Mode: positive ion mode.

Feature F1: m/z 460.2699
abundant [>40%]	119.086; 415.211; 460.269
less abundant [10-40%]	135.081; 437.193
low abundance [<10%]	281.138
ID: Best ion formula, uncertain: C26H38NO6+. Estimated probability 0.59. RT 36 s.
Peak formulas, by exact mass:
  119.086 C9H11+
  135.081 C9H11O+
  281.138 C15H21O5+ (C11H17NO lost)
  415.211 C24H31O6+ (C2H7N lost)
  460.269 C26H38NO6+ (precursor)

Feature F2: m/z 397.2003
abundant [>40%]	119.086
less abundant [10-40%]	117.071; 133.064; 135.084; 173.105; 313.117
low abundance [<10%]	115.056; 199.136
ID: The ion is C24H29O5+. This scan alone may not settle the call. Estimated probability 0.94. RT 56 s.
Peak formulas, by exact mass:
  119.086 C9H11+
  133.064 C9H9O+
Possible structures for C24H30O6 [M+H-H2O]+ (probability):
  Dimethyldibenzylidene sorbitol, Cc1ccc(C2OC3COC(c4ccc(C)c(C)c4)OC3C(C(O)CO)O2)cc1C: 0.17
  Cc1ccc(C)c(C2OC3COC(c4cc(C)ccc4C)OC3C(C(O)CO)O2)c1: 0.06
  other: 0.77

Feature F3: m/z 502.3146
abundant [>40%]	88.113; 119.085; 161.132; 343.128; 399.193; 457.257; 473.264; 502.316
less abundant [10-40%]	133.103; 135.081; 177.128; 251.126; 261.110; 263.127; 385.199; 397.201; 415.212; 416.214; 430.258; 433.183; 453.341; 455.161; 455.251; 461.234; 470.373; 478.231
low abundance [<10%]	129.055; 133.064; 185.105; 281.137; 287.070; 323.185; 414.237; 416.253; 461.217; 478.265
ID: Losses from the precursor: C2H7N to 457.257. Fragments with one fitting formula: 119.085 C9H11+, 88.113 C5H14N+. Formula: undetermined. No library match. RT 58 s.

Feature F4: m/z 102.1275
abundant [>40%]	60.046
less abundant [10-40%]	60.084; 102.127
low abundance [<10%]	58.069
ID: Best ion formula, uncertain: C6H16N+. Much of the strong signal is not assigned to this ion. RT 72 s.

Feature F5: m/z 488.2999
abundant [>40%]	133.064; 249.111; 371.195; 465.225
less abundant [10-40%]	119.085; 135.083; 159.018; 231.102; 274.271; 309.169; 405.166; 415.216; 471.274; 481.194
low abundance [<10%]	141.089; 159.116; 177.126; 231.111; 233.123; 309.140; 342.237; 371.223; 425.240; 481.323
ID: Best ion formula, uncertain: C28H42NO6+. RT 80 s.

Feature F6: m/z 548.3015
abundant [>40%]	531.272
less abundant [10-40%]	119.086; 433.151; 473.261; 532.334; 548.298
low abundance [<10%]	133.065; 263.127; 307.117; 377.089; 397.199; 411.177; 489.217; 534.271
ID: Ion C33H42NO6+, likely [M+NH4]+ of C33H38O6; structure open. Estimated probability 0.87. RT 127 s.
Peak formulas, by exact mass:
  119.086 C9H11+
  133.065 C9H9O+
  263.127 C15H19O4+
  397.199 C24H29O5+ (C9H13NO lost)
  411.177 C24H27O6+ (C9H15N lost)
  531.272 C33H39O6+ (NH3 lost)
  548.298 C33H42NO6+ (precursor)

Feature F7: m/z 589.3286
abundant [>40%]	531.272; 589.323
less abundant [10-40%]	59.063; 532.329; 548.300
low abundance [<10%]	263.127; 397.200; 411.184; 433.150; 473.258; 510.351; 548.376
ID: Best ion formula, uncertain: C35H45N2O6+. Another ion of the same compound would help confirm this. Estimated probability 0.74. RT 128 s.
Peak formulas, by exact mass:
  263.127 C15H19O4+
  397.200 C24H29O5+ (C11H16N2O lost)
  531.272 C33H39O6+ (C2H6N2 lost)
  548.300 C33H42NO6+ (C2H3N lost)
  589.323 C35H45N2O6+ (precursor)

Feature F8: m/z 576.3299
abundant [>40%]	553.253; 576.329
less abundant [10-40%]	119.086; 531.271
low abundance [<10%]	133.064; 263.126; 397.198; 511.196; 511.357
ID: Losses from the precursor: C2H7N to 531.271. Fragments with one fitting formula: 119.086 C9H11+. Formula: undetermined. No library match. RT 135 s.

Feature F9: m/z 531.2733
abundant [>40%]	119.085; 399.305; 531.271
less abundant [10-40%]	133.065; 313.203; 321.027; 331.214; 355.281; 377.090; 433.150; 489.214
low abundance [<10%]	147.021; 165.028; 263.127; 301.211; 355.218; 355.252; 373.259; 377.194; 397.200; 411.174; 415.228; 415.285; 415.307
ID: Best ion formula, uncertain: C33H39O6+. Another ion of the same compound would help confirm this. Estimated probability 0.88. RT 137 s.
Peak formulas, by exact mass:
  119.085 C9H11+
  133.065 C9H9O+
  313.203 C17H29O5+
  399.305 C30H39+ (C3O6 lost)
  531.271 C33H39O6+ (precursor)

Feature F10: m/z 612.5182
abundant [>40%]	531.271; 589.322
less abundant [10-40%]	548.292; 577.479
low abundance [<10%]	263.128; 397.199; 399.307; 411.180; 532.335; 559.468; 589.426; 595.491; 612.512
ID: Best ion formula, uncertain: C36H70NO6+. This scan alone may not settle the call. Much of the strong signal is not assigned to this ion. RT 138 s.

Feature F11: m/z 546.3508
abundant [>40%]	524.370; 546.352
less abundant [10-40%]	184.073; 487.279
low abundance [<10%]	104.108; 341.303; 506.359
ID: The ion is C26H54NNaO7P+. RT 152 s.

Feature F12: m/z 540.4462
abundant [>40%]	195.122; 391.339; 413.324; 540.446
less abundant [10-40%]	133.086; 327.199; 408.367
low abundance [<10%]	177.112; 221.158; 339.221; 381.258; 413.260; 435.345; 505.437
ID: Best ion formula, uncertain: C28H62NO8+. Estimated probability 0.79. RT 157 s.
Peak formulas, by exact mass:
  195.122 C8H19O5+
  327.199 C14H31O8+
  391.339 C22H47O5+ (C6H15NO3 lost)
  540.446 C28H62NO8+ (precursor)

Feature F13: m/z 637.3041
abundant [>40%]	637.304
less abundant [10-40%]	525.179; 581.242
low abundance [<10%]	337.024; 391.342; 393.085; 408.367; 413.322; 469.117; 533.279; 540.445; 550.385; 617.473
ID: Best ion formula, uncertain: C33H51O8P2+. Another ion of the same compound would help confirm this. Estimated probability 0.76. RT 158 s.
Peak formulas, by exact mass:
  393.085 C15H23O8P2+
  525.179 C25H35O8P2+ (C8H16 lost)
  581.242 C29H43O8P2+ (C4H8 lost)
  637.304 C33H51O8P2+ (precursor)

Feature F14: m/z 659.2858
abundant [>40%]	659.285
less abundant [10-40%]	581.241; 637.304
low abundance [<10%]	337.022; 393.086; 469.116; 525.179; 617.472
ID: Best ion formula, uncertain: C33H50NaO8P2+. RT 158 s.

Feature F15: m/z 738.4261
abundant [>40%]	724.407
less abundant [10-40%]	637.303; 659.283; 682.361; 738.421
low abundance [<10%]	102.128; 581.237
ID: Losses from the precursor: C4H8 to 682.361. Fragments with one fitting formula: 102.128 C6H16N+. Formula: undetermined. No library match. RT 159 s.

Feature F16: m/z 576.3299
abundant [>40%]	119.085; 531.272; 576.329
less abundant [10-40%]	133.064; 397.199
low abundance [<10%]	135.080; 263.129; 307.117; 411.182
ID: Losses from the precursor: C2H7N to 531.272. Fragments with one fitting formula: 119.085 C9H11+. Tentative formulas, best first: C35H46NO6+ (98% of fragment height). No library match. RT 159 s.

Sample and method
Source: Homo sapiens
Sample metadata: material: plasma
Dataset: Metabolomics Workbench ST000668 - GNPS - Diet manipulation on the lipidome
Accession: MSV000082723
